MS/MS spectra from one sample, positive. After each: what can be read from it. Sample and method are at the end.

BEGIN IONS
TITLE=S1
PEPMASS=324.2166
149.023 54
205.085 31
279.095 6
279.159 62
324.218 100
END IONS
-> Ion formula probably C18H30NO4+. This scan alone may not settle the call. Observed at 2.3 min.
Peak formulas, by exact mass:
  149.023 = C8H5O3+
  279.159 = C16H23O4+
  324.218 = precursor

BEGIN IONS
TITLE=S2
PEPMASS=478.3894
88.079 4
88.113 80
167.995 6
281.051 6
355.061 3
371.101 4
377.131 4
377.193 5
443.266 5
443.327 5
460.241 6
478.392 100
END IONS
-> Ion formula probably C29H52NO4+. This scan alone may not settle the call. Observed at 2.3 min.
Peak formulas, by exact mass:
  88.113 = C5H14N+
  478.392 = precursor

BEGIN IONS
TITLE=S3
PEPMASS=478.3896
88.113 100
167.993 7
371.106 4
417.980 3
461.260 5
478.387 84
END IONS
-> Ion formula probably C29H52NO4+. This scan alone may not settle the call. Observed at 2.6 min.
Peak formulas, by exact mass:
  88.113 = C5H14N+
  478.387 = precursor

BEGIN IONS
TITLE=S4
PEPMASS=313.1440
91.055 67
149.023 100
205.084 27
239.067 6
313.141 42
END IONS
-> [M+H]+ of C19H20O4; probably Benzyl butyl phthalate, CCCCOC(=O)c1ccccc1C(=O)OCc1ccccc1 or a near isomer. Class: Benzene and substituted derivatives. Observed at 2.5 min.
Peak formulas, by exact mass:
  91.055 = C7H7+
  149.023 = C8H5O3+
  205.084 = C12H13O3+
  313.141 = precursor
Structure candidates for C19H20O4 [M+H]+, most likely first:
  Benzyl butyl phthalate, CCCCOC(=O)c1ccccc1C(=O)OCc1ccccc1: 0.45
  none of these: 0.55

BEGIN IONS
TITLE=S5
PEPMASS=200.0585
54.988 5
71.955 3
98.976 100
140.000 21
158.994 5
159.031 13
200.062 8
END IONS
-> Likely calcium adduct ion: CaC7H14NO3+. Observed at 2.6 min.

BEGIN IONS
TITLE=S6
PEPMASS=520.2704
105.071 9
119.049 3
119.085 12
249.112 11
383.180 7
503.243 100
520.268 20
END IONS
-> Ion formula probably C31H38NO6+. Observed at 1.7 min.
Peak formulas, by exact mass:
  105.071 = C8H9+
  119.085 = C9H11+
  249.112 = C14H17O4+
  503.243 = C31H35O6+
  520.268 = precursor

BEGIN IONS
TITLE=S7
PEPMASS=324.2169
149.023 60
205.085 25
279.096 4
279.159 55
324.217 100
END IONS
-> Composition C18H30NO4+; not identified further. This scan alone may not settle the call. Observed at 2.8 min.
Peak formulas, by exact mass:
  149.023 = C8H5O3+
  279.159 = C16H23O4+
  324.217 = precursor

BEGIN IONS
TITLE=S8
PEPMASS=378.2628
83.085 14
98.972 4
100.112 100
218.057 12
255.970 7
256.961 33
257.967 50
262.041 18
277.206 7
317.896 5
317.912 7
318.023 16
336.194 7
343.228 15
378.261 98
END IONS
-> Likely formula C22H35NO4 ([M+H]+, ion C22H36NO4+). Class: Benzene and substituted derivatives. Observed at 2.5 min.
Peak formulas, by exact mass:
  83.085 = C6H11+
  100.112 = C6H14N+
  343.228 = C22H31O3+
  378.261 = precursor
Structure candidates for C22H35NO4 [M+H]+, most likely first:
  CCCCCCCCOC(=O)c1ccccc1C(=O)OCCN(CC)CC: 0.16
  none of these: 0.84

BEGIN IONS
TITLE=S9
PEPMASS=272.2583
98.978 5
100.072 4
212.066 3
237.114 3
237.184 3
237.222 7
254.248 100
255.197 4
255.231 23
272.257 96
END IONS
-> Ion formula probably C16H34NO2+. Observed at 2.0 min.
Peak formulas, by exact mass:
  237.222 = C16H29O+
  254.248 = C16H32NO+
  255.231 = C16H31O2+
  272.257 = precursor

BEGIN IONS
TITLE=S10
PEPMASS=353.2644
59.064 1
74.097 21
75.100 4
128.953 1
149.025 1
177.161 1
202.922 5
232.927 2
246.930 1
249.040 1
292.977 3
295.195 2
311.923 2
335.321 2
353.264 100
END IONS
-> Ion formula probably C19H38NaO4+. Another ion of the same compound would help confirm this. Observed at 2.8 min.

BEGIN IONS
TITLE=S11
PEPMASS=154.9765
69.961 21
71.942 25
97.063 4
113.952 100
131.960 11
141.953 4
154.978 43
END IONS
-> Reads as inorganic or metal-containing ion. Observed at 2.5 min.

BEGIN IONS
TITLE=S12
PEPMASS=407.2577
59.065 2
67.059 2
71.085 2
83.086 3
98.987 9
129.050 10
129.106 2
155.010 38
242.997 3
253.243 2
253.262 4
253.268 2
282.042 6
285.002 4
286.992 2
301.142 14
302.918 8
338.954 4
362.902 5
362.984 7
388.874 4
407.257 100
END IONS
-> Ion formula probably C20H40O6P+. This scan alone may not settle the call. Observed at 1.7 min.

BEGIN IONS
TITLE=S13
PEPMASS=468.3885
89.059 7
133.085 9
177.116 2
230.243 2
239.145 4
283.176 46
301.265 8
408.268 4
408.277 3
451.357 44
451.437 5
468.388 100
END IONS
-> [M+NH4]+ of C24H50O7; a weak lead is Hexaethylene glycol monododecyl ether, CCCCCCCCCCCCOCCOCCOCCOCCOCCOCCO or something close to it. Class: Organooxygen compounds. This scan alone may not settle the call. Observed at 1.7 min.
Peak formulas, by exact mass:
  283.176 = C12H27O7+
  468.388 = precursor
Structure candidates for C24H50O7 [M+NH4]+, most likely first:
  Hexaethylene glycol monododecyl ether, CCCCCCCCCCCCOCCOCCOCCOCCOCCOCCO: 0.64
  none of these: 0.36

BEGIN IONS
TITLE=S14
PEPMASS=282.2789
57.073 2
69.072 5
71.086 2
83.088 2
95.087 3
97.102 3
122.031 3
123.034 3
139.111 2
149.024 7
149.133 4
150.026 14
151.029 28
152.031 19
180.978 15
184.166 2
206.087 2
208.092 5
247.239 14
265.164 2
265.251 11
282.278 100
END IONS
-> Composition C18H36NO+; not identified further. This scan alone may not settle the call. Observed at 2.7 min.

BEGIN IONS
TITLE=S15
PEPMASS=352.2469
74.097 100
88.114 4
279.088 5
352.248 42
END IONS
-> Ion formula probably C20H34NO4+. Observed at 2.6 min.
Peak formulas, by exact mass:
  74.097 = C4H12N+
  352.248 = precursor

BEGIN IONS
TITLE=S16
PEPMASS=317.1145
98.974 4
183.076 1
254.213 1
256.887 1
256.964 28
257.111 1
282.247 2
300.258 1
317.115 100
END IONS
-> Ion formula probably C16H22KO4+. Another ion of the same compound would help confirm this. Observed at 2.7 min.

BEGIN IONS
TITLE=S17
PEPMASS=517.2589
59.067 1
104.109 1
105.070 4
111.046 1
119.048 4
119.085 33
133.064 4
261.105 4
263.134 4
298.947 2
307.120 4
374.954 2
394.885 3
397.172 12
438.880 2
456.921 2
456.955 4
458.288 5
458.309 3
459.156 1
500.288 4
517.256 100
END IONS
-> By mass alone: 119.085 C9H11+, 105.070 C8H9+. No formula scored well. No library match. Observed at 1.9 min.

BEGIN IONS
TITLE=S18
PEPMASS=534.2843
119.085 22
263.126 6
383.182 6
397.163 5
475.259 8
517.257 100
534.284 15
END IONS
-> Mass differences fit NH3 to 517.257. By mass alone: 119.085 C9H11+. No formula scored well. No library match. Observed at 1.9 min.

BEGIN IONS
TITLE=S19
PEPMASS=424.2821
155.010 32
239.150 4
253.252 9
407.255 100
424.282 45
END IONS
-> Mass differences fit NH3 to 407.255. Candidate ion formulas, none certain: C20H43NO6P+ (90% of fragment height); C25H39NNaO3+ (90% of fragment height). Assuming C20H43NO6P+: main product ions: 407.255 C20H40O6P+, 253.252 C17H33O+, 155.010 C3H8O5P+. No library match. Observed at 1.7 min.

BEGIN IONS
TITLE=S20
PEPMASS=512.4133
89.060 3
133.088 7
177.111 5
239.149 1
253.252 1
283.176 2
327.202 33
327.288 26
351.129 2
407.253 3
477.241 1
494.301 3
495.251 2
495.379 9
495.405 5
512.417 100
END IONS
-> Composition C26H58NO8+; not identified further. Class: Organooxygen compounds. This scan alone may not settle the call. Observed at 1.6 min.
Peak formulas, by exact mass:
  89.060 = C4H9O2+
  177.111 = C8H17O4+
  253.252 = C17H33O+
  283.176 = C12H27O7+
  327.202 = C14H31O8+
  512.417 = precursor

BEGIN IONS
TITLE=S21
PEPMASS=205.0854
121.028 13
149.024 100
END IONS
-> [M+H-H2O]+ of C12H14O4; probably Monobutyl phthalate, CCCCOC(=O)c1ccccc1C(=O)O or a near isomer. Class: Benzene and substituted derivatives. Observed at 2.6 min.
Peak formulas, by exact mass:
  121.028 = C7H5O2+
  149.024 = C8H5O3+
Structure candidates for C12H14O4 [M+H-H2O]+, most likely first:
  Monobutyl phthalate, CCCCOC(=O)c1ccccc1C(=O)O: 0.41
  none of these: 0.59

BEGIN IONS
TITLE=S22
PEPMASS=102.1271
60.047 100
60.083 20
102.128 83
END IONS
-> Ion formula probably C6H16N+. Observed at 2.5 min.

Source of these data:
Sample origin: Mus musculus
Strain: C57BL/6
Material: lipid standards
Run type: standard
Title: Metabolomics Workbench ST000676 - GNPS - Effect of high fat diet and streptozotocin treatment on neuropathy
